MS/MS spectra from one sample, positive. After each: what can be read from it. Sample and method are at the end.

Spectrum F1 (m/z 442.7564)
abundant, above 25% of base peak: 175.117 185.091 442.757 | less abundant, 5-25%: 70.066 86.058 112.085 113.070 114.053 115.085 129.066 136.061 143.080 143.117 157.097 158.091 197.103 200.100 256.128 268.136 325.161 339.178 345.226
Small ions: 115.085 C5H11N2O+, 86.058 C4H8NO+, 70.066 C4H8N+. Possible markers: 70.066 (proline immonium). Formula: undetermined. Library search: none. Retention 2.5 min.

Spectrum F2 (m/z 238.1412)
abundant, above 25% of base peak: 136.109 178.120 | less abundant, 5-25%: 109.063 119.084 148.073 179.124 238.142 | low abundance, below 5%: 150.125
Neutral losses: C2H4O2 to 178.120. C13H20NO3+; most likely C13H19NO3 as [M+H]+. No structure assigned. This scan alone may not settle the call. Retention 5.0 min.

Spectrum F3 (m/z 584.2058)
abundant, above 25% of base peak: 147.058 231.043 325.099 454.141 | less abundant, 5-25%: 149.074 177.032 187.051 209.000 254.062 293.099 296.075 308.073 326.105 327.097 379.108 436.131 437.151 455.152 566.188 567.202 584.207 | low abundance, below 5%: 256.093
Neutral losses: H2O to 566.188. Tentative composition C21H38N5O10S2+. Retention 1.4 min.

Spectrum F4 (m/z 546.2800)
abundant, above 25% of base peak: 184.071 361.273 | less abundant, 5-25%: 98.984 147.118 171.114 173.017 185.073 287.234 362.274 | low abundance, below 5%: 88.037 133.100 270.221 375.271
A weak lead: LPS 20:4, C26H44NO9P, [M+H]+. Retention 6.3 min.

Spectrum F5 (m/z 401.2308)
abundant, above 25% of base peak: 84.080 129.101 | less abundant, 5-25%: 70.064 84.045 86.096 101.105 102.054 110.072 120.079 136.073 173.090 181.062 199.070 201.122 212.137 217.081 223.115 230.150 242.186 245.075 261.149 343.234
Small ions: 86.096 C5H12N+, 84.080 C5H10N+, 84.045 C4H6NO+. Possible markers: 84.080 (lysine or pipecolate immonium). Formula: undetermined. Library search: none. Retention 2.7 min.

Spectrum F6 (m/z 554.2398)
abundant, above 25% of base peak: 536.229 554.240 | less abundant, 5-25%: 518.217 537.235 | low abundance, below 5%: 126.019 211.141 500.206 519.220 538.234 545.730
Neutral losses: H2O to 536.229, 2 H2O to 518.217. Formula: undetermined. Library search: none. Retention 4.1 min.

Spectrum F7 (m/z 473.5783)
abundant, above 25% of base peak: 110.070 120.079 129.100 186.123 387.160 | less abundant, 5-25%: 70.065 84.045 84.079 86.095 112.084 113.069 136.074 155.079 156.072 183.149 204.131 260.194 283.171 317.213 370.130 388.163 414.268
Small ions: 86.095 C5H12N+, 84.045 C4H6NO+, 70.065 C4H8N+. Possible markers: 86.095 (leucine or isoleucine immonium), 84.045 (glutamate or glutamine fragment), 70.065 (proline immonium). Formula: undetermined. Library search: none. Retention 3.3 min.

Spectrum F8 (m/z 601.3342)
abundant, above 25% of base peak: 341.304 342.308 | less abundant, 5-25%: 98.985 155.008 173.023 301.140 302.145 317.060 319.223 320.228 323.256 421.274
Likely the lipid LPI 18:0 (C27H53O12P, [M+H]+). Retention 7.0 min.

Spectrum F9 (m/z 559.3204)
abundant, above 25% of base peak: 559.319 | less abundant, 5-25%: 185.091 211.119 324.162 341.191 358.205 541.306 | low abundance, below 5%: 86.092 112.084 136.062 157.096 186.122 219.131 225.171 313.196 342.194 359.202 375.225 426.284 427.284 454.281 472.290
Neutral losses: H2O to 541.306. C23H43N8O8+; most likely C23H42N8O8 as [M+H]+. No structure assigned. Retention 2.3 min.

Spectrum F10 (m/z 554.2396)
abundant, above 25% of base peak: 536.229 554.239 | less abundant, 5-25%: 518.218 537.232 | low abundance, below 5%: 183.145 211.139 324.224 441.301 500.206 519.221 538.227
Neutral losses: H2O to 536.229, 2 H2O to 518.218. Ranked ion formulas (unconfirmed): C31H35F3N3OS+ (score 0.38, explains 90%). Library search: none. Retention 4.0 min.

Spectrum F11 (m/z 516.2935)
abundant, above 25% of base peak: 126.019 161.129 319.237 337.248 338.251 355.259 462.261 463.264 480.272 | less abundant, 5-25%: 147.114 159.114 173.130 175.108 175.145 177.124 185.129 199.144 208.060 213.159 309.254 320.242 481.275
Neutral losses: 2 H2O to 480.272, 3 H2O to 462.261. [M+H]+ of C26H45NO7S; best candidate, uncertain: taurohyocholic acid, CC(CCC(=O)NCCS(=O)(=O)O)C1CCC2C3C(O)C(O)C4CC(O)CCC4(C)C3CCC12C. Likely class: Steroids and steroid derivatives. Retention 4.0 min.
Ranked candidates for C26H45NO7S [M+H]+: 0.58 taurohyocholic acid, CC(CCC(=O)NCCS(=O)(=O)O)C1CCC2C3C(O)C(O)C4CC(O)CCC4(C)C3CCC12C; 0.42 none of these

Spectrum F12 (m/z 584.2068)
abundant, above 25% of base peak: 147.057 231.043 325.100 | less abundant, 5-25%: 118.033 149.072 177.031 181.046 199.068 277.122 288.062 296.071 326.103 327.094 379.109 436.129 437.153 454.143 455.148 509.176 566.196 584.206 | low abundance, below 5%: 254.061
Neutral losses: H2O to 566.196. Tentative composition C21H38N5O10S2+. Retention 1.7 min.

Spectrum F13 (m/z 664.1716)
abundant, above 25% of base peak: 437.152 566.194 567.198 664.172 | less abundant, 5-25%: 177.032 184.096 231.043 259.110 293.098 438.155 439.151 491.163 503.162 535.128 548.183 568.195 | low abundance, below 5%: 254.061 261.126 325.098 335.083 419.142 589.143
Neutral losses: H3PO4 to 566.194, C5H7NO3 to 535.128. Ranked ion formulas (unconfirmed): C37H31NO9P+ (score 0.11, explains 100%). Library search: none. Retention 0.7 min.

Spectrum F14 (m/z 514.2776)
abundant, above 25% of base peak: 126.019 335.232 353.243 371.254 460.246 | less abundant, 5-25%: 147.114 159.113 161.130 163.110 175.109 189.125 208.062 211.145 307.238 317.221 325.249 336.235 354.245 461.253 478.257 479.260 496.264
Neutral losses: H2O to 496.264, 2 H2O to 478.257, 3 H2O to 460.246. [M+H]+ of C26H43NO7S; best candidate, uncertain: 7-oxo-taurodeoxycholate, CC(CCC(=O)NCCS(=O)(=O)O)C1CCC2C3C(=O)CC4CC(O)CCC4(C)C3CC(O)C12C. Retention 4.2 min.
Ranked candidates for C26H43NO7S [M+H]+: 0.66 7-oxo-taurodeoxycholate, CC(CCC(=O)NCCS(=O)(=O)O)C1CCC2C3C(=O)CC4CC(O)CCC4(C)C3CC(O)C12C; 0.34 none of these

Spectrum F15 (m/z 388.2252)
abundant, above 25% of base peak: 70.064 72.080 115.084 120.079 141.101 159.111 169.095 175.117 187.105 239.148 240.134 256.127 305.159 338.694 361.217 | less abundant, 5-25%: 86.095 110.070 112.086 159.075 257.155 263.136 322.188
Small ions: 115.084 C5H11N2O+, 72.080 C4H10N+, 70.064 C4H8N+. Possible markers: 70.064 (proline immonium). Formula: undetermined. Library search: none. Retention 3.1 min.

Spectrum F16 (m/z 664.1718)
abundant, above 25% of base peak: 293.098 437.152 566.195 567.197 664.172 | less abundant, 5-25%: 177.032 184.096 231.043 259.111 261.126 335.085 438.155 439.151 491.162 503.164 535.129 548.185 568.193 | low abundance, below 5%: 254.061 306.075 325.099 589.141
Neutral losses: H3PO4 to 566.195, C5H7NO3 to 535.129. Ranked ion formulas (unconfirmed): C36H30N3O8S+ (score 0.10, explains 100%). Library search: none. Retention 0.7 min.

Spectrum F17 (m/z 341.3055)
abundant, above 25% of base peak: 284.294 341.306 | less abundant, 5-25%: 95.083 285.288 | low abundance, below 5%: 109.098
Tentative composition C21H41O3+. This scan alone may not settle the call. Some main peaks are unassigned, so the spectrum may be mixed. Retention 8.5 min.

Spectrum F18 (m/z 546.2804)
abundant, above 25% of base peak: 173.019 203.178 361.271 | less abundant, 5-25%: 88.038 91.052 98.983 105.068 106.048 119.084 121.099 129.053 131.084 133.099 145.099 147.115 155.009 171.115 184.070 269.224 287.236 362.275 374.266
A weak lead: LPS 20:4, C26H44NO9P, [M+H]+. Retention 6.2 min.

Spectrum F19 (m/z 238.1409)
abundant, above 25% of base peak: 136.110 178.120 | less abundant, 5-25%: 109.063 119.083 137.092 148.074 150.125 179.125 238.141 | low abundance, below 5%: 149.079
Neutral losses: C2H4O2 to 178.120. C13H20NO3+; most likely C13H19NO3 as [M+H]+. No structure assigned. This scan alone may not settle the call. Retention 5.0 min.

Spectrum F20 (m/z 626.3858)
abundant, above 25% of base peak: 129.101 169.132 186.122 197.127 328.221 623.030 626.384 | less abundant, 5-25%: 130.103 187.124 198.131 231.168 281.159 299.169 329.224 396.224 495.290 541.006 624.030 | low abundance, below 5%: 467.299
C29H52N7O8+; most likely C29H51N7O8 as [M+H]+. No structure assigned. Retention 3.1 min.

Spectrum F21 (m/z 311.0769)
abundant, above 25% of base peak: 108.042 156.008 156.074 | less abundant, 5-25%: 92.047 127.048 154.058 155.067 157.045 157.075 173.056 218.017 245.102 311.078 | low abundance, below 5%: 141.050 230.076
Likely Sulfadimethoxine, COc1cc(NS(=O)(=O)c2ccc(N)cc2)nc(OC)n1 (C12H14N4O4S, [M+H]+). Retention 3.9 min.
Ranked candidates for C12H14N4O4S [M+H]+: 0.77 Sulfadimethoxine, COc1cc(NS(=O)(=O)c2ccc(N)cc2)nc(OC)n1; 0.09 sulphamoprine, COc1cc(OC)nc(NS(=O)(=O)c2ccc(N)cc2)n1; 0.05 Sulfadoxine, COc1ncnc(NS(=O)(=O)c2ccc(N)cc2)c1OC; 0.09 none of these

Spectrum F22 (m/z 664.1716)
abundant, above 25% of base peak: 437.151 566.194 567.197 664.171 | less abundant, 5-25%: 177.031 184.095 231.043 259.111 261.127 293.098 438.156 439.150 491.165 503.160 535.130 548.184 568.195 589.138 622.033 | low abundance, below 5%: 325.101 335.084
Neutral losses: H3PO4 to 566.194, C5H7NO3 to 535.130. Ranked ion formulas (unconfirmed): C37H31NO9P+ (score 0.10, explains 97%). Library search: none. Retention 0.6 min.

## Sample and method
Species: Mus musculus
MS platform: impact
Method: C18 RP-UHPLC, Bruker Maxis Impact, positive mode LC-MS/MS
